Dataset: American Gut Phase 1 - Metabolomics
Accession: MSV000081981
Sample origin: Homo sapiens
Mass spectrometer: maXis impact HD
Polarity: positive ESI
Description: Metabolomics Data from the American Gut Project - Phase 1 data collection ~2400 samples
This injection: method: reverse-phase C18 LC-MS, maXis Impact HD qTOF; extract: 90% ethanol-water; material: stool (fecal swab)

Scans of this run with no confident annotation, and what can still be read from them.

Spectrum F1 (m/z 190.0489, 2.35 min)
84.0785 (3),
116.0550 (3),
130.0615 (3),
142.0627 (2),
144.0204 (2),
144.0439 (23) "C9H6NO+ loss of CH2O2",
145.0492 (2),
162.0548 (71) "C9H8NO2+ loss of CO",
162.0915 (2),
163.0567 (6),
165.9761 (2),
167.9664 (2),
190.0503 (100) "precursor"
C10H8NO3+; most likely C10H7NO3 as [M+H]+. No structure assigned. A better scan would help confirm this. (p = 0.91).
Ranked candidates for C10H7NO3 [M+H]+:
- Kynurenic acid, O=C(O)c1cc(=O)c2ccccc2[nH]1: 28%
- 8-hydroxy-2-quinolinecarboxylic acid, O=C(O)c1ccc2cccc(O)c2n1: 8%
- none of these: 64%

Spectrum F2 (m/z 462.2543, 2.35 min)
89.0591 (18) "C4H9O2+",
115.0389 (3),
130.0453 (3),
133.0870 (15),
161.0662 (3),
177.1081 (11),
178.1157 (4),
210.0532 (3),
283.1759 (100) "C15H25NO4+•",
284.1783 (17),
285.1741 (3),
305.1519 (9),
332.0949 (3),
462.2549 (16) "precursor"
Best ion formula, uncertain: C18H40NO12+. This ion alone may not settle the call. (p = 0.52)

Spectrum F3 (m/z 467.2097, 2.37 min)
89.0565 (1),
154.0848 (1),
193.0656 (1),
196.1008 (1),
209.1008 (1) "C8H17O6+",
274.0886 (1),
305.1563 (14) "C12H26NaO7+",
306.1266 (1),
306.1576 (2),
357.1385 (1) "C13H25O11+",
400.4542 (1),
465.1402 (4),
465.1955 (1),
467.2096 (100) "precursor"
Best ion formula, uncertain: C18H36NaO12+. A better scan would help confirm this. (p = 0.74).
Ranked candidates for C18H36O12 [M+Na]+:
- OCCOCCOCCOCCOCCOCCOC1OC(CO)C(O)C(O)C1O (in silico): 10%
- none of these: 90%

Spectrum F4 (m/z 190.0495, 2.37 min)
116.0505 (8),
144.0433 (12) "C9H6NO+ loss of CH2O2",
147.0671 (3),
162.0235 (4),
162.0531 (58) "C9H8NO2+ loss of CO",
163.0605 (4),
172.0092 (5),
174.9515 (4),
190.0499 (100) "precursor"
C10H8NO3+; most likely C10H7NO3 as [M+H]+. No structure assigned. A better scan would help confirm this. (p = 0.79).
Ranked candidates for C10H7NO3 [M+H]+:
- Kynurenic acid, O=C(O)c1cc(=O)c2ccccc2[nH]1: 12%
- none of these: 88%

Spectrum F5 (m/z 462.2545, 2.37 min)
81.0680 (5),
89.0598 (11) "C4H9O2+",
177.1067 (6),
190.1093 (9),
241.1205 (7) "C16H17O2+",
283.1742 (100) "C12H27O7+",
284.1793 (24),
285.1695 (8) "C15H25O5+",
300.1197 (5),
305.1593 (7),
332.1245 (7),
413.2068 (6),
459.2255 (6),
462.2574 (13) "precursor"
C18H40NO12+; most likely C18H36O12 as [M+NH4]+. No structure assigned. Likely class: Organooxygen compounds. A better scan would help confirm this. (p = 0.92).
Ranked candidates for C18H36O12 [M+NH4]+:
- OCCOCCOCCOCCOCCOCCOC1OC(CO)C(O)C(O)C1O (in silico): 18%
- none of these: 82%

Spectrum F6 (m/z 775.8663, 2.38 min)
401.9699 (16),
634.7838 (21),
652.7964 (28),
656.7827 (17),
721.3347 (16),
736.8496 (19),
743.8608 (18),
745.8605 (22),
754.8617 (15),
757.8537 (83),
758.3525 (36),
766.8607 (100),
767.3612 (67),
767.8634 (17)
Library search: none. No formula scored well. Losses from the precursor: H2O to 757.8537.

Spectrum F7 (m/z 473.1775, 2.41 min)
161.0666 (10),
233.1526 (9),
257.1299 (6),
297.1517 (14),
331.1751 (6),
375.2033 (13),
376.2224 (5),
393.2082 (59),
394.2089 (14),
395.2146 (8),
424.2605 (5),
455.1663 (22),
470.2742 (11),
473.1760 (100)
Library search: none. No formula scored well. Losses from the precursor: H2O to 455.1663, HPO3 to 393.2082.

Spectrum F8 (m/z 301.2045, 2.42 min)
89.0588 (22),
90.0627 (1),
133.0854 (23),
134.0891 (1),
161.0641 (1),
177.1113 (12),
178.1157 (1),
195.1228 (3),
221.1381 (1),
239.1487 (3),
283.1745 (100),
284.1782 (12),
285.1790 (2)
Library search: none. No formula scored well. Small ions: 89.0588 C4H9O2+. Possible markers: 89.0588 (polyethylene glycol unit).

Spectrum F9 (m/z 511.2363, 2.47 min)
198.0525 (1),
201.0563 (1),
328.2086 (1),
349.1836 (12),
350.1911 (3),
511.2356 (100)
C20H40NaO13+; most likely C20H40O13 as [M+Na]+. No structure assigned. Likely class: Organooxygen compounds. This ion alone may not settle the call. (p = 0.87)

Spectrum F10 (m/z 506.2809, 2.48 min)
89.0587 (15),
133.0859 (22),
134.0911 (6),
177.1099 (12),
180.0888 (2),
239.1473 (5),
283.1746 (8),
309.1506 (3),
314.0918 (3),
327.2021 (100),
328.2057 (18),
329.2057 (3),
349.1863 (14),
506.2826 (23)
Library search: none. No formula scored well. Small ions: 133.0859 C6H13O3+, 89.0587 C4H9O2+. Possible markers: 133.0859 (polyethylene glycol unit).

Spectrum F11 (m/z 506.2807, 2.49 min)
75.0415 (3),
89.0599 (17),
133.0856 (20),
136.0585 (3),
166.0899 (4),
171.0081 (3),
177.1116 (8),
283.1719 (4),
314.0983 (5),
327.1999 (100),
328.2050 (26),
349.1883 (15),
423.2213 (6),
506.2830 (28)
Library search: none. No formula scored well. Small ions: 133.0856 C6H13O3+, 89.0599 C4H9O2+. Possible markers: 133.0856 (polyethylene glycol unit), 89.0599 (polyethylene glycol unit).

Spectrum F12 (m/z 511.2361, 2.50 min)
124.9972 (1),
133.0896 (1),
165.0270 (1),
198.0578 (1),
301.0960 (1),
349.1844 (15) "C16H29O8+",
350.1928 (2),
371.0993 (1),
495.2049 (2) "C19H36NaO13+ loss of CH4",
496.2291 (1),
508.2413 (1),
509.0426 (1),
509.1636 (6),
511.2371 (100) "precursor"
C20H40NaO13+; most likely C20H40O13 as [M+Na]+. No structure assigned. This ion alone may not settle the call. (p = 0.83)

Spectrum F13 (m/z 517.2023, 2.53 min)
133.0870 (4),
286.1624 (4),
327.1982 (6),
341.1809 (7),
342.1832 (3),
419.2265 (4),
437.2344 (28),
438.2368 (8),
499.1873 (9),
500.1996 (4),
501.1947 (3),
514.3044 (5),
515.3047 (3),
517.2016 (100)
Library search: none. Formula candidates: C19H35N4NaO9P+ (score 0.11, explains 73%). Losses from the precursor: H2O to 499.1873, HPO3 to 437.2344.

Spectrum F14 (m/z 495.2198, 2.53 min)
89.0588 (17) "C4H9O2+",
98.9838 (6) "H4O4P+",
124.9990 (33) "C2H6O4P+",
132.0412 (6),
133.0850 (13) "C6H13O3+",
143.0099 (6) "C2H8O5P+",
169.0249 (12) "C4H10O5P+",
177.0885 (5),
215.0936 (5),
231.0639 (6) "C13H11O4+",
301.0987 (7),
375.1974 (9),
434.9849 (5),
495.2196 (100) "precursor"
Best ion formula, uncertain: C18H40O13P+. Likely class: Organic phosphoric acids and derivatives. (p = 0.58).
Ranked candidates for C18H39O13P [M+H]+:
- tris[2-[2-(2-hydroxyethoxy)ethoxy]ethyl] phosphate, O=P(OCCOCCOCCO)(OCCOCCOCCO)OCCOCCOCCO: 37%
- O=P(O)(O)OCCOCCOCCOCCOCCOCCOCCOCCOCCO (in silico): 4%
- none of these: 59%

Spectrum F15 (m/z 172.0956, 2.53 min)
117.9282 (5),
126.0907 (100) "C7H12NO+ loss of CH2O2",
127.0918 (5),
130.0106 (5),
134.9935 (6),
136.9782 (7),
137.0873 (6),
148.0074 (4),
148.0877 (8),
150.0162 (6),
154.0868 (5),
172.0962 (58) "precursor"
C8H14NO3+; most likely C8H13NO3 as [M+H]+. No structure assigned. Likely class: Carboxylic acids and derivatives. A better scan would help confirm this. (p = 0.90)

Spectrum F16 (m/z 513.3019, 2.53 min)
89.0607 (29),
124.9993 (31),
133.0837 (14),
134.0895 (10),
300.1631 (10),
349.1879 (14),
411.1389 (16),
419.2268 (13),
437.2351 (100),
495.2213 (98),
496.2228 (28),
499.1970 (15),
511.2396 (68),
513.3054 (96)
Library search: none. No formula scored well.

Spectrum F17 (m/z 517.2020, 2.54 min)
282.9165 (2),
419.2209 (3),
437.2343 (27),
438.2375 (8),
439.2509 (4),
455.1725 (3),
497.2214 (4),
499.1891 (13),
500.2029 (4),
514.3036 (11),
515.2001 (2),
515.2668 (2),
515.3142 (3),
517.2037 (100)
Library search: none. No formula scored well. Losses from the precursor: H2O to 499.1891, HPO3 to 437.2343, H3PO4 to 419.2209.

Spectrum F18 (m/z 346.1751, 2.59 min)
89.0587 (47),
90.0624 (2),
133.0849 (43),
134.0892 (5),
177.1114 (20),
178.1147 (2),
183.0778 (22) "C11H9N3+•",
221.1381 (4),
239.1477 (4),
283.1757 (4),
327.2008 (100),
328.2043 (28),
329.2075 (4),
344.2268 (5)
Best ion formula, uncertain: C18H24N3O4+. This ion alone may not settle the call. (p = 0.57)

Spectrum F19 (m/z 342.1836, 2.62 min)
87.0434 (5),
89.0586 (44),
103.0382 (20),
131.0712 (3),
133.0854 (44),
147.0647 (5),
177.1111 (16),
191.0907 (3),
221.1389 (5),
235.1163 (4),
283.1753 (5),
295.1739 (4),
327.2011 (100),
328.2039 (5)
Probably not a sample metabolite as such: magnesium adduct ion, MgC18H28N3S+. (p = 0.64)

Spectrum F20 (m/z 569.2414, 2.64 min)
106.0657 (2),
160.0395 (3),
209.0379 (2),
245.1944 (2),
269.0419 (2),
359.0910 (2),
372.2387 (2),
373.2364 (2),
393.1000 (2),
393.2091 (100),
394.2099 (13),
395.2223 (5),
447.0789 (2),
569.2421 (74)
C22H42NaO15+; most likely C22H42O15 as [M+Na]+. No structure assigned. A better scan would help confirm this. (p = 0.77).
Ranked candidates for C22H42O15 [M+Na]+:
- O=C(O)C1OC(OCCOCCOCCOCCOCCOCCOCCOCCO)C(O)C(O)C1O (in silico): 11%
- none of these: 89%

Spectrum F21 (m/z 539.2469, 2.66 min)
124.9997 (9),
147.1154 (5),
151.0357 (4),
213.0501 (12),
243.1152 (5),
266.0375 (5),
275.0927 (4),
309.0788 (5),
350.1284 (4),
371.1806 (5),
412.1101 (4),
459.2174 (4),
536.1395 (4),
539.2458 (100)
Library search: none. No formula scored well. Small ions: 147.1154 C11H15+.

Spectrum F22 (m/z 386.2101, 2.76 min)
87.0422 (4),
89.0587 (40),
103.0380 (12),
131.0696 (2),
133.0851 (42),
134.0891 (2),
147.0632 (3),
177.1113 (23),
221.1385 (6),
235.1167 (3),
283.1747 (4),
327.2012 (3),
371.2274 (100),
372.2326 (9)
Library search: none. No formula scored well. Small ions: 103.0380 C4H7O3+, 89.0587 C4H9O2+. Possible markers: 89.0587 (polyethylene glycol unit).

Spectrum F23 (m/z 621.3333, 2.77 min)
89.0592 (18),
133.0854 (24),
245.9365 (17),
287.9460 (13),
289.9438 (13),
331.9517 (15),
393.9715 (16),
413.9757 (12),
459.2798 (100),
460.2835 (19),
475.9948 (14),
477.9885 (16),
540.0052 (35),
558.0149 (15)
C26H53O16+; most likely C26H52O16 as [M+H]+. No structure assigned.

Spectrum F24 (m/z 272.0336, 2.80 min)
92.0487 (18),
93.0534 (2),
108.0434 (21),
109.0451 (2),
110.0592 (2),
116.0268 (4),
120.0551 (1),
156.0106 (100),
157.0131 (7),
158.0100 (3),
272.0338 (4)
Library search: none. Formula candidates: C9H10N3O5S+ (score 0.86, explains 96%). If right, neutral C9H9N3O5S, [M+H]+. Under C9H10N3O5S+: peaks explained: 156.0106 C6H6NO2S+, 108.0434 C6H6NO+, 92.0487 C6H6N+.

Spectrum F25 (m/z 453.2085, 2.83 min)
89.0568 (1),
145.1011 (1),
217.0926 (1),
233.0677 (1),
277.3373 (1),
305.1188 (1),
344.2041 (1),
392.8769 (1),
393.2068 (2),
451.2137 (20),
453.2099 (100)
Best ion formula, uncertain: C18H38KO10+. This ion alone may not settle the call.

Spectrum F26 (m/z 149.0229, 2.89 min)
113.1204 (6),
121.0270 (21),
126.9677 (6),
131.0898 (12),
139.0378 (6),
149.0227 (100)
Ion formula C8H5O3+; adduct and structure open.

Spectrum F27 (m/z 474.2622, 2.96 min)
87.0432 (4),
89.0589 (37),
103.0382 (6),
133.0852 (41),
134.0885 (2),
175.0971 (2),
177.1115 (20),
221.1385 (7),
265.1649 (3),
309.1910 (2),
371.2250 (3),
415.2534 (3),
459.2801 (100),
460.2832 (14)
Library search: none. No formula scored well. Small ions: 103.0382 C4H7O3+, 89.0589 C4H9O2+. Possible markers: 89.0589 (polyethylene glycol unit).

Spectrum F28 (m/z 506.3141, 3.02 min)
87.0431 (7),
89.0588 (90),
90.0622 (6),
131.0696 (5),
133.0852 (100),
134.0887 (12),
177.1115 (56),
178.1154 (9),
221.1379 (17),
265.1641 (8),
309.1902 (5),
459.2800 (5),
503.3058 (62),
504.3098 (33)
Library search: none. No formula scored well. Small ions: 89.0588 C4H9O2+, 87.0431 C4H7O2+. Possible markers: 89.0588 (polyethylene glycol unit).

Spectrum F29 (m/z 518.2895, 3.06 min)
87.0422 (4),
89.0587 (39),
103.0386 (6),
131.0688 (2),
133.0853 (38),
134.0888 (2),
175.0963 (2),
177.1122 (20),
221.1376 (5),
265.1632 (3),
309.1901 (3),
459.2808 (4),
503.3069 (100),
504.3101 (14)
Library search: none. No formula scored well. Small ions: 103.0386 C4H7O3+, 89.0587 C4H9O2+. Possible markers: 89.0587 (polyethylene glycol unit).
